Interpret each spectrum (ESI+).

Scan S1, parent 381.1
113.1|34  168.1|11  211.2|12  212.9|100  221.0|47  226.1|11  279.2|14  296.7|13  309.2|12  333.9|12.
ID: Reads as inorganic or metal-containing ion. A better scan would help confirm this. Eluted at 1.8 min.

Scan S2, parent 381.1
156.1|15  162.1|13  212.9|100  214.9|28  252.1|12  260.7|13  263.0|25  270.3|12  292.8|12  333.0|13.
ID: Reads as inorganic or metal-containing ion. A better scan would help confirm this. Eluted at 1.8 min.

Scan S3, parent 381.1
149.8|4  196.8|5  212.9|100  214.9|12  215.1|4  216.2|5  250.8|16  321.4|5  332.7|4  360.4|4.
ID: Reads as inorganic or metal-containing ion. Eluted at 2.0 min.

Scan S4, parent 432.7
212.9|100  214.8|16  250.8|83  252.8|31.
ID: Reads as inorganic or metal-containing ion. Eluted at 2.0 min.

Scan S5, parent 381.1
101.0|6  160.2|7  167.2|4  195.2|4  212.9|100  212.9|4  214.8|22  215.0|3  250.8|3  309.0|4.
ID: Reads as inorganic or metal-containing ion. Eluted at 2.0 min.

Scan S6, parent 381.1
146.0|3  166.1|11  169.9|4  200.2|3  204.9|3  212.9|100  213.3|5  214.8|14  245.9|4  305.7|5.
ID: Reads as inorganic or metal-containing ion. Eluted at 2.1 min.

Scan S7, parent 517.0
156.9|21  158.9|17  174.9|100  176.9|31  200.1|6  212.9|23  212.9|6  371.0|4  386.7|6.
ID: Reads as inorganic or metal-containing ion. Eluted at 2.3 min.

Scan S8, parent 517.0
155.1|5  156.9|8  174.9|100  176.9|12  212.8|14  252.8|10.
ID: Reads as inorganic or metal-containing ion. A better scan would help confirm this. Eluted at 2.4 min.

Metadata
Organism or sample type: Homo sapiens
Instrument: 6530 QTOF
Run details: time: 3 h
Dataset: sildenafil human invitro metabolites as time
